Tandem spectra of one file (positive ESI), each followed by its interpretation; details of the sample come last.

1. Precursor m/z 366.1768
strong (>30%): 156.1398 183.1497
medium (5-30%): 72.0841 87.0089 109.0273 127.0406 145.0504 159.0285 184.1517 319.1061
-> Ion formula probably C15H28NO9+. Another ion of the same compound would help confirm this. Much of the strong signal is not assigned to this ion. RT = 246 s

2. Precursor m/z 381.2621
strong (>30%): 171.0632 [C6H12NaO4+] 381.2624 [precursor]
medium (5-30%): 173.0790 [C6H14NaO4+]
-> Ion formula probably C20H38NaO5+. RT = 381 s

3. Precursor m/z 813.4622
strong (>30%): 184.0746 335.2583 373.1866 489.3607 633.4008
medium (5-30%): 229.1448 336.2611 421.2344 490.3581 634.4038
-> Mass differences fit C6H12O6 to 633.4008, C12H20O10 to 489.3607. RT = 439 s

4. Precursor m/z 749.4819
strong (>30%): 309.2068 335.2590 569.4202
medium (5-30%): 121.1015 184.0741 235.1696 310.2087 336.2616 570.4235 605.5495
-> Mass differences fit C6H12O6 to 569.4202. Small ions: 121.1015 C9H13+. RT = 532 s

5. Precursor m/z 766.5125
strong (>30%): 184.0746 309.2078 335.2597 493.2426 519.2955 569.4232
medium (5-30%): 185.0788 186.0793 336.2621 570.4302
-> Not annotated. RT = 532 s

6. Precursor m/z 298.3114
strong (>30%): 298.3119 [precursor]
medium (5-30%): 172.1705 [C10H22NO+] 296.2975
-> The ion is C19H40NO+. A better scan would help confirm this. RT = 536 s.
Candidates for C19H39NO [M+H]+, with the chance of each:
N-nonyldecanamide, CCCCCCCCCNC(=O)CCCCCCCCC: 0.10
8-methyl-N-(7-methyloctyl)nonanamide, CC(C)CCCCCCNC(=O)CCCCCCC(C)C: 0.07
N-(7-methyloctyl)decanamide, CCCCCCCCCC(=O)NCCCCCCC(C)C: 0.06
something else: 0.77

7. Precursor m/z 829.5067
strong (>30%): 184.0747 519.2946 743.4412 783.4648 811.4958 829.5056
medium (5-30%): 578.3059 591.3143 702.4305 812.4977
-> Mass differences fit H2O to 811.4958, C2H6O to 783.4648. RT = 544 s

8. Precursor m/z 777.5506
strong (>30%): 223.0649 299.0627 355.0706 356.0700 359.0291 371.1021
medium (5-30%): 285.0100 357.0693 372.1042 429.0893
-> Likely siloxane background ion. RT = 629 s

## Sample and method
Source given for the study: food metagenome
MS platform: maXis
Sample metadata: material: red leaf lettuce
Title: GFOP - subsets - Qemistree
Tags: food, global foodomics
